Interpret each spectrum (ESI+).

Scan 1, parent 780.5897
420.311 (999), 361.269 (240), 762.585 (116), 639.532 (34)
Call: Ion formula probably C45H83NO7P+. Elutes at 1384 s.
Annotated peaks: 420.311 C25H42NO4+

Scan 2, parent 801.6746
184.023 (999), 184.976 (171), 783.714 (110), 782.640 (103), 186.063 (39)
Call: Ion formula probably C46H92N2O6P+. What was isolated is the M+2 isotope of that ion. Elutes at 1381 s.

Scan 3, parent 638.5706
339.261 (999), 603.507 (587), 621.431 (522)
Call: Ion formula probably C39H76NO5+. Much of the strong signal is not assigned to this ion. Elutes at 1399 s.

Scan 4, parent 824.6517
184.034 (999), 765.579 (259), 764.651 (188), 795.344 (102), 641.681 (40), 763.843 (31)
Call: The ion is C48H91NO7P+. This scan alone may not settle the call. Much of the strong signal is not assigned to this ion. Elutes at 1361 s.

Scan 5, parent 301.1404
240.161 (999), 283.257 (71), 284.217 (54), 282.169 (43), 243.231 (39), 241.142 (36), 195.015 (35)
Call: Ion formula probably C16H22NaO4+. This scan alone may not settle the call. Much of the strong signal is not assigned to this ion. Elutes at 1374 s.

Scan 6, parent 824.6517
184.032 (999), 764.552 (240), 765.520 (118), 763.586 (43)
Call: Ion formula probably C48H91NO7P+. This scan alone may not settle the call. Elutes at 1378 s.

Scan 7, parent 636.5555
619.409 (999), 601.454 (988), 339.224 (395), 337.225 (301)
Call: Ion formula probably C39H74NO5+. This scan alone may not settle the call. Much of the strong signal is not assigned to this ion. Elutes at 1363 s.

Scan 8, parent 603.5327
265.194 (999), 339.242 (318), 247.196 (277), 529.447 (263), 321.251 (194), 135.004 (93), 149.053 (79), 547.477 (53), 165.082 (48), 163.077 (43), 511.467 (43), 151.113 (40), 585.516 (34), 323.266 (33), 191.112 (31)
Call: The ion is C39H71O4+. This scan alone may not settle the call. Elutes at 1399 s.

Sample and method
MS platform: LTQ Velos ETD
Method: LC-MS/MS lipidomics positive mode
Run type: pooled QC
Dataset: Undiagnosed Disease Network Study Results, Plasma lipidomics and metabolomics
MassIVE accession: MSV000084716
